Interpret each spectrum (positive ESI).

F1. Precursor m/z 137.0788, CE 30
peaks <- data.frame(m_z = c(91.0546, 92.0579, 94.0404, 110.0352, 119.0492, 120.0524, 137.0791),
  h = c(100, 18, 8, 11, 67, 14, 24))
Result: Composition C8H10NO+; not identified further. What was isolated is the M+1 isotope of that ion. (p = 0.98) The spectrum may be mixed. RT = 2.1 min

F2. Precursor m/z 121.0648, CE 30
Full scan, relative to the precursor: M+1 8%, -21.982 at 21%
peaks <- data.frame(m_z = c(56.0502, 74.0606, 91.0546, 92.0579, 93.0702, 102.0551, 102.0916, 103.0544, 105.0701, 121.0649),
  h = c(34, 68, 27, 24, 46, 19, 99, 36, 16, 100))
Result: Ion formula probably C8H9O+. This spectrum alone may not be enough to confirm it. RT = 2.1 min

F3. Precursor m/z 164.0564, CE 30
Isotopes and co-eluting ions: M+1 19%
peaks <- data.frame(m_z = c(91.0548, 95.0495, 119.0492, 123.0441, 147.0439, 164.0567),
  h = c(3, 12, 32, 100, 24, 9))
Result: Small ions: 123.0441 C7H7O2+, 95.0495 C6H7O+. RT = 2.1 min

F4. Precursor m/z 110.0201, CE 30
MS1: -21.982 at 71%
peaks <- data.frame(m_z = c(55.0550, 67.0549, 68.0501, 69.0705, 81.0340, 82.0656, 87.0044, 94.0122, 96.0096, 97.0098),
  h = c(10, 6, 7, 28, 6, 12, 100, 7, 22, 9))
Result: No confident match or formula. RT = 2.2 min

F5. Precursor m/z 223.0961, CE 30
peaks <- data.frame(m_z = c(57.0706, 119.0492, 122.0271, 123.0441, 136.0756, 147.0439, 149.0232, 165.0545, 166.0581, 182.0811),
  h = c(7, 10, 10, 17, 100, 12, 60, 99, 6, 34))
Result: Ion C12H15O4+, likely [M+H]+ of C12H14O4; structure open. (p = 0.99) The spectrum may be mixed. RT = 2.2 min.
Peak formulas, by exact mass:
- 57.0706 C4H9+
- 119.0492 C8H7O+
- 123.0441 C7H7O2+
- 147.0439 C9H7O2+ (loss of C3H8O2)
- 149.0232 C8H5O3+ (loss of C4H10O)
- 165.0545 C9H9O3+ (loss of C3H6O)

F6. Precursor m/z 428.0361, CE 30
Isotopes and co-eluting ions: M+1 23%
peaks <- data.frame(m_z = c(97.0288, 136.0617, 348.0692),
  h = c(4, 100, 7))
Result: [M+H]+ of C10H15N5O10P2; best candidate, uncertain: Adenosine 5'-diphosphate, Nc1ncnc2c1ncn2C1OC(COP(=O)(O)OP(=O)(O)O)C(O)C1O. Likely class: Purine nucleotides. (p = 0.69). RT = 2.2 min.
Peak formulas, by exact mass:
- 136.0617 C5H6N5+
Chance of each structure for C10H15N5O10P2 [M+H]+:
- 69% Adenosine 5'-diphosphate, Nc1ncnc2c1ncn2C1OC(COP(=O)(O)OP(=O)(O)O)C(O)C1O
- 5% Adenosine 3',5'-diphosphate, Nc1ncnc2c1ncn2C1OC(COP(=O)(O)O)C(OP(=O)(O)O)C1O
- 26% something else

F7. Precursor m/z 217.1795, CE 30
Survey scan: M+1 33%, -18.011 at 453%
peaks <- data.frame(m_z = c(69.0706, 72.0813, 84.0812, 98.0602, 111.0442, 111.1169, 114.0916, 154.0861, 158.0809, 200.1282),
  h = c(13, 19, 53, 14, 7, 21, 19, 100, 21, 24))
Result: Small ions: 111.1169 C8H15+, 69.0706 C5H9+. RT = 2.2 min

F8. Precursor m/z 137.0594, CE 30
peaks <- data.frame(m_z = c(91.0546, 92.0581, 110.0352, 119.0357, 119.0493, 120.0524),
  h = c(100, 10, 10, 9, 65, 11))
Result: Ion C8H9O2+, likely [M+H]+ of C8H8O2; structure open. (p = 0.80) The spectrum may be mixed. RT = 2.2 min.
Peak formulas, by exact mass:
- 91.0546 C7H7+ (loss of CH2O2)
- 119.0493 C8H7O+ (loss of H2O)
Chance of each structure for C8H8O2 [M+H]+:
- 16% 3,4-Dihydroxystyrene, C=Cc1ccc(O)c(O)c1
- 4% 2-hydroxy-3-methylcyclohepta-2,4,6-trien-1-one, Cc1ccccc(=O)c1O
- 3% 2'-Hydroxyacetophenone, CC(=O)c1ccccc1O
- 3% Phenylacetic acid, O=C(O)Cc1ccccc1
- 74% something else

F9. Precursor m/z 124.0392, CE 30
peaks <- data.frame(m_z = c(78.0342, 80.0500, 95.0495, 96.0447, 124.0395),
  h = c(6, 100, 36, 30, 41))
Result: [M+H]+ of C6H5NO2; a weak lead is nicotinic acid, O=C(O)c1cccnc1 or something close to it. (p = 0.50) The spectrum may be mixed. RT = 2.2 min.
Peak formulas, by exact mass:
- 78.0342 C5H4N+ (loss of CH2O2)
- 80.0500 C5H6N+ (loss of CO2)
- 96.0447 C5H6NO+ (loss of CO)
- 124.0395 precursor
Chance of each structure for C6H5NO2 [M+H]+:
- 43% nicotinic acid, O=C(O)c1cccnc1
- 6% Isonicotinic acid, O=C(O)c1ccncc1
- 5% 1,4-dihydrofuro[3,4-b]pyrrol-6-one, O=C1OCc2cc[nH]c21
- 46% something else

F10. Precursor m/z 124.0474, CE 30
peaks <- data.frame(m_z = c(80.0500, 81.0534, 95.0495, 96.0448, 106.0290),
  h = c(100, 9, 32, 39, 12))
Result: Ion formula probably C7H7O2+. What was isolated is the M+1 isotope of that ion. The spectrum may be mixed. RT = 2.2 min

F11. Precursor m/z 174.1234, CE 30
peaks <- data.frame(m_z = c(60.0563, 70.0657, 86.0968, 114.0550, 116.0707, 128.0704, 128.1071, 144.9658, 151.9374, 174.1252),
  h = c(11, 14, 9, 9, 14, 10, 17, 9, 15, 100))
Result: Ion formula probably C7H16N3O2+. The spectrum may be mixed. RT = 2.2 min

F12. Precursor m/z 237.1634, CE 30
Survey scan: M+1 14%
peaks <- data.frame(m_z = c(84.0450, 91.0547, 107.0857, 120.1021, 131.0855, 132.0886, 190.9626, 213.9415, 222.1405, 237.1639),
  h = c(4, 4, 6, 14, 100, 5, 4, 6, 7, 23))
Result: Composition C18H21+; not identified further. This scan alone may not settle the call. (p = 0.92). RT = 2.2 min.
Peak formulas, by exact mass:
- 91.0547 C7H7+
- 107.0857 C8H11+
- 131.0855 C10H11+
- 237.1639 precursor

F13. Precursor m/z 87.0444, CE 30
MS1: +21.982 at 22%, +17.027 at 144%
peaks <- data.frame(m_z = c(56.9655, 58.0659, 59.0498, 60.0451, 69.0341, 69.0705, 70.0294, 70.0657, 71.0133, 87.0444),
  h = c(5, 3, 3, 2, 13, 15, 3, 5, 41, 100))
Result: Precursor loses H2O to 69.0341. Small ions: 71.0133 C3H3O2+, 69.0341 C4H5O+, 59.0498 C3H7O+. RT = 2.2 min

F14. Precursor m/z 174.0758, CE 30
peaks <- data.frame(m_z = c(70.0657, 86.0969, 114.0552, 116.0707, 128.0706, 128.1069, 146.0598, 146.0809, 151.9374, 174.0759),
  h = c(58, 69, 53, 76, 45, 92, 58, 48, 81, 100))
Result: Ion C7H12NO4+, likely [M+H]+ of C7H11NO4; structure open. (p = 0.73) The spectrum may be mixed. RT = 2.2 min.
Peak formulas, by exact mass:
- 70.0657 C4H8N+
- 86.0969 C5H12N+ (loss of C2O4)
- 114.0552 C5H8NO2+ (loss of C2H4O2)
- 116.0707 C5H10NO2+ (loss of C2H2O2)
- 128.0706 C6H10NO2+ (loss of CH2O2)
- 146.0809 C6H12NO3+ (loss of CO)
- 174.0759 precursor

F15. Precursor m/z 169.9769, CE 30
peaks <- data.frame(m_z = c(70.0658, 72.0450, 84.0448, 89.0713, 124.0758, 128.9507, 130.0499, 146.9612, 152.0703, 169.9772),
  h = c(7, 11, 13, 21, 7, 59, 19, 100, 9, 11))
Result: Probably not a sample metabolite as such: iron adduct ion, FeC4H6N2O2+. (p = 0.97). RT = 2.2 min

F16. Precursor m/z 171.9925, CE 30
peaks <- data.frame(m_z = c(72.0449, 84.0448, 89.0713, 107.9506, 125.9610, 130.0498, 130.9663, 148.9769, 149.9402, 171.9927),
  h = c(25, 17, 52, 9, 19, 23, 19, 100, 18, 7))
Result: Reads as inorganic or metal-containing ion. (p = 0.80). RT = 2.2 min

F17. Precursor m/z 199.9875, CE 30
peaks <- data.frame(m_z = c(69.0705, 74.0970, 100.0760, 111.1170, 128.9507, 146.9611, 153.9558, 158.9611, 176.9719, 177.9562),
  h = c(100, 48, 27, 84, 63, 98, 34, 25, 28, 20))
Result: Probably not a sample metabolite as such: iron adduct ion, FeC5H8N2O3+. (p = 0.96). RT = 2.2 min

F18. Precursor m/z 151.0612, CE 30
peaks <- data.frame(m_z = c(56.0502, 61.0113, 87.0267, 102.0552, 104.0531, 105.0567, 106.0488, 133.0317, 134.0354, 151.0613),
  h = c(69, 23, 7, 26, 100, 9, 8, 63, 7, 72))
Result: Ion formula probably C6H7N4O+. The spectrum may be mixed. RT = 2.2 min

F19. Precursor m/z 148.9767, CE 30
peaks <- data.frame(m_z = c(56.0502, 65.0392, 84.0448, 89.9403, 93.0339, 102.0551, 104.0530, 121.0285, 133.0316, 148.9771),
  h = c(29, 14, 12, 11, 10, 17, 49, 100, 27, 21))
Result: Not annotated. The spectrum may be mixed. RT = 2.2 min

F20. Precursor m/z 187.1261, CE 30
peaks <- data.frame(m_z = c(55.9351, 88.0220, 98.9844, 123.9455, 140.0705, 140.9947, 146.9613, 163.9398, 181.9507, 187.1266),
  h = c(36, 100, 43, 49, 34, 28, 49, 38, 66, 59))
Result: Ion formula probably C9H19N2S+. This spectrum alone may not be enough to confirm it. Some main peaks are unassigned, so the spectrum may be mixed. The spectrum may be mixed. RT = 2.2 min

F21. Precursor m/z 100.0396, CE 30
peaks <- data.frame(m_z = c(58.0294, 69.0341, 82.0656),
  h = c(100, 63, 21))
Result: Ion formula probably C4H6NO2+. (p = 0.63) The spectrum may be mixed. RT = 2.2 min.
Peak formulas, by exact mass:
- 58.0294 C2H4NO+ (loss of C2H2O)

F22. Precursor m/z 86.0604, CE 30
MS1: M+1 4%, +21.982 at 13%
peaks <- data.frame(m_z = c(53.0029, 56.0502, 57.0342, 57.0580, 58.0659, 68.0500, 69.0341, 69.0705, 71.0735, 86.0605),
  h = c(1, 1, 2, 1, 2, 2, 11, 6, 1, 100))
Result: Ion C4H8NO+, likely [M+H]+ of C4H7NO; structure open. (p = 0.90). RT = 2.2 min.
Peak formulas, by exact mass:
- 56.0502 C3H6N+ (loss of CH2O)
- 57.0342 C3H5O+ (loss of CH3N)
- 58.0659 C3H8N+ (loss of CO)
- 68.0500 C4H6N+ (loss of H2O)
- 69.0341 C4H5O+ (loss of NH3)
- 86.0605 precursor

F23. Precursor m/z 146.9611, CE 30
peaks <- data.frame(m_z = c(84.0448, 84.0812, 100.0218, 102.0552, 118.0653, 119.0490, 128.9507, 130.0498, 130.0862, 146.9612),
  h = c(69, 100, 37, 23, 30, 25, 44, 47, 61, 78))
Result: Precursor loses H2O to 128.9507. The spectrum may be mixed. RT = 2.2 min

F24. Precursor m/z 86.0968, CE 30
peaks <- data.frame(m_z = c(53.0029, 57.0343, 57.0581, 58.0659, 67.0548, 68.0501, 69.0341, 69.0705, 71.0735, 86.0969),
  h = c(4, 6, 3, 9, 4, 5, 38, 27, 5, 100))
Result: Ion C5H12N+, likely [M+H]+ of C5H11N; structure open. The spectrum may be mixed. RT = 2.2 min

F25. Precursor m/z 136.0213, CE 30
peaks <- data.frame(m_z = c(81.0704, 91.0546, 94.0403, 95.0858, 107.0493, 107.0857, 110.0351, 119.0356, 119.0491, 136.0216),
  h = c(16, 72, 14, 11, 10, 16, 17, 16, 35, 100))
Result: Ion formula probably C7H6NS+. This spectrum alone may not be enough to confirm it. The spectrum may be mixed. RT = 2.3 min

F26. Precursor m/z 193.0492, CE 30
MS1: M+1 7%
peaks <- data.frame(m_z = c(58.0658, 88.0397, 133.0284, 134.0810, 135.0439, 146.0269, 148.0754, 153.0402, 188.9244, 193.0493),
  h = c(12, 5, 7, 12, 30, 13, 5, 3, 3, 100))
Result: Ion C10H9O4+, likely [M+H]+ of C10H8O4; structure open. RT = 2.3 min

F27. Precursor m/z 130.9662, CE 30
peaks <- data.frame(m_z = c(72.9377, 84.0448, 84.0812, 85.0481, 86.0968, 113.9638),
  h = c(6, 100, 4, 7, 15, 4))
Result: Unassigned. The spectrum may be mixed. RT = 2.3 min

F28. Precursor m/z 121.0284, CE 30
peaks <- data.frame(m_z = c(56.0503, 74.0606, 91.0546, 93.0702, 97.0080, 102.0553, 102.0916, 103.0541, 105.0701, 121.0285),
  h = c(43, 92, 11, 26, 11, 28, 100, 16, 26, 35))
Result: Ion formula probably C7H5O2+. This spectrum alone may not be enough to confirm it. Some main peaks are unassigned, so the spectrum may be mixed. The spectrum may be mixed. RT = 2.3 min

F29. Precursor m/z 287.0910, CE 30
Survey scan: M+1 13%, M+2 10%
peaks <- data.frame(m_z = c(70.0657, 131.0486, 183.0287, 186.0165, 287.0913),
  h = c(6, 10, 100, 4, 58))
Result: Small ions: 70.0657 C4H8N+. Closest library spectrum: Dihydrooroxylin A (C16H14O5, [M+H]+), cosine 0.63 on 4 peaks; too weak to name it. RT = 2.3 min

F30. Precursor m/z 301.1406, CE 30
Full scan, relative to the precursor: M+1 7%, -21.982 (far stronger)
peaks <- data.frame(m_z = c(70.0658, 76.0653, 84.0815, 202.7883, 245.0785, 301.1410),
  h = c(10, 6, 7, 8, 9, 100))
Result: Ion formula probably C14H17N6O2+. (p = 0.54). RT = 2.3 min.
Peak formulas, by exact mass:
- 70.0658 C4H8N+
- 84.0815 C5H10N+
- 245.0785 C10H9N6O2+ (loss of C4H8)
- 301.1410 precursor

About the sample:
Sample origin: Mus musculus
Instrument: Thermo Q Exactive Orbitrap
Time: day 21 after surgery
Material: kidney
Treatment: sham surgery
Strain: C57BL/6
Method: positive mode
Project: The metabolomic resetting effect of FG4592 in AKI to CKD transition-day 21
